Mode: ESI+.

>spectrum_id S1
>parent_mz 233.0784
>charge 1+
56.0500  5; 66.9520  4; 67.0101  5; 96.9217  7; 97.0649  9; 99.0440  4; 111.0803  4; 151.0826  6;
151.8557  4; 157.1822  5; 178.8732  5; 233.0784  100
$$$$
Composition C11H14NaO4+; not identified further. Another ion of the same compound would help confirm this. Observed at 3.2 min.

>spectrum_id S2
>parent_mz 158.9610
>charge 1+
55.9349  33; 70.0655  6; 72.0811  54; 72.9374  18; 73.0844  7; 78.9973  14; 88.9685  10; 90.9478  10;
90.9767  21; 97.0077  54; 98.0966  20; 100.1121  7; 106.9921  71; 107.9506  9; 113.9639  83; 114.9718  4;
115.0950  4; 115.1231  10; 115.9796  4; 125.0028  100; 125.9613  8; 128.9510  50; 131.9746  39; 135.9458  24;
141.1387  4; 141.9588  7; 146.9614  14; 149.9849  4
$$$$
Reads as inorganic or metal-containing ion. Estimated probability 0.80. Observed at 3.2 min.

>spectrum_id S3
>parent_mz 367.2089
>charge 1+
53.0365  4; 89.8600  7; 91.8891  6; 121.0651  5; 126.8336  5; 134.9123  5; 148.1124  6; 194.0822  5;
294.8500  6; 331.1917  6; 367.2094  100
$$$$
Composition C18H32NaO6+; not identified further. Another ion of the same compound would help confirm this. Observed at 3.2 min.

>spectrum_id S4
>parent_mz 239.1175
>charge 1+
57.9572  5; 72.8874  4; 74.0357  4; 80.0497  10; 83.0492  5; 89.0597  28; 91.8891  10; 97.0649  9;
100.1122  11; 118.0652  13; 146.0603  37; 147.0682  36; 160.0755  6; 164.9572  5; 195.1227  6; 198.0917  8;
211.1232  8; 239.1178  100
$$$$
Ion C15H15N2O+, likely [M+H]+ of C15H14N2O; structure open. This scan alone may not settle the call. Estimated probability 0.85. Observed at 3.2 min.
Peak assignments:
  239.1178: C15H15N2O+ precursor
  211.1232: C14H15N2+ (loss of CO)
  198.0917: C13H12NO+ (loss of C2H3N)
  160.0755: C10H10NO+ (loss of C5H5N)
  147.0682: C9H9NO+•
  146.0603: C9H8NO+ (loss of C6H7N)
  118.0652: C8H8N+
  97.0649: C6H9O+
  83.0492: C5H7O+
  80.0497: C5H6N+
Chance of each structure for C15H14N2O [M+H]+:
  0.09 1-methyl-3-(pyridin-4-ylmethyl)-3H-indol-2-one, CN1C(=O)C(Cc2ccncc2)c2ccccc21
  0.03 1-methyl-3-(pyridin-3-ylmethyl)-3H-indol-2-one, CN1C(=O)C(Cc2cccnc2)c2ccccc21
  0.88 something else

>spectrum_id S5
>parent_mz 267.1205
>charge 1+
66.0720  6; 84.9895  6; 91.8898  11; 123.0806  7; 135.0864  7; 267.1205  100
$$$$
Composition C12H20NaO5+; not identified further. Another ion of the same compound would help confirm this. Observed at 3.2 min.

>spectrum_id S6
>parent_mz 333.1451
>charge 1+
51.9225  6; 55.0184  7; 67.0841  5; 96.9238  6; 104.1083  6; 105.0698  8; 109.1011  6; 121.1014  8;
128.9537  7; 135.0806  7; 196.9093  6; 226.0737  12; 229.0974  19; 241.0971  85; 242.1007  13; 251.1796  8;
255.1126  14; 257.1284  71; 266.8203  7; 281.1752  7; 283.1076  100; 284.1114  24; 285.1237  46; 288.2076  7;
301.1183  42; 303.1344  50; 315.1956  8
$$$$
Tentative composition C17H21N2O5+. Estimated probability 0.50. Observed at 3.2 min.
Peak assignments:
  303.1344: C16H19N2O4+ (loss of CH2O)
  301.1183: C16H17N2O4+ (loss of CH4O)
  285.1237: C16H17N2O3+ (loss of CH4O2)
  283.1076: C16H15N2O3+ (loss of CH6O2)
  257.1284: C15H17N2O2+ (loss of C2H4O3)
  255.1126: C15H15N2O2+ (loss of C2H6O3)
  241.0971: C14H13N2O2+ (loss of C3H8O3)
  229.0974: C13H13N2O2+
  226.0737: C13H10N2O2+•
  135.0806: C9H11O+
  121.1014: C9H13+
  109.1011: C8H13+
  105.0698: C8H9+
  55.0184: C3H3O+

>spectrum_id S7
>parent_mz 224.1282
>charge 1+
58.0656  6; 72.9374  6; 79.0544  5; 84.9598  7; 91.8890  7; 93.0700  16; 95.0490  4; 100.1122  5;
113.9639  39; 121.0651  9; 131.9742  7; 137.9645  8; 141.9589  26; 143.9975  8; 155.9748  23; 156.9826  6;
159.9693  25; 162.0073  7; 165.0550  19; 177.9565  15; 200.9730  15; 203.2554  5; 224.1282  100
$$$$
Tentative composition C12H18NO3+. Another ion of the same compound would help confirm this. Much of the strong signal is not assigned to this ion. Observed at 3.3 min.

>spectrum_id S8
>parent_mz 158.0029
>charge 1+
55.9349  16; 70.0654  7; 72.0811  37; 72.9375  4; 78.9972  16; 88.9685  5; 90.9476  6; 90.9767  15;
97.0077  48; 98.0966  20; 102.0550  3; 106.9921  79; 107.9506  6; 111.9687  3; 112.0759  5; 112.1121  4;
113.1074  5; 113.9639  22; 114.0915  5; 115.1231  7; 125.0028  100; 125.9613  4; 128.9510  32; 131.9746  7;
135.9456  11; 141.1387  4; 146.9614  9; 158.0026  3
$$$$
No confident formula. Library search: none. Observed at 3.3 min.

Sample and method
Species: Mus musculus
MS platform: Q Exactive
Material: feces
Project: Mono-Colonized GF Reporter Mice
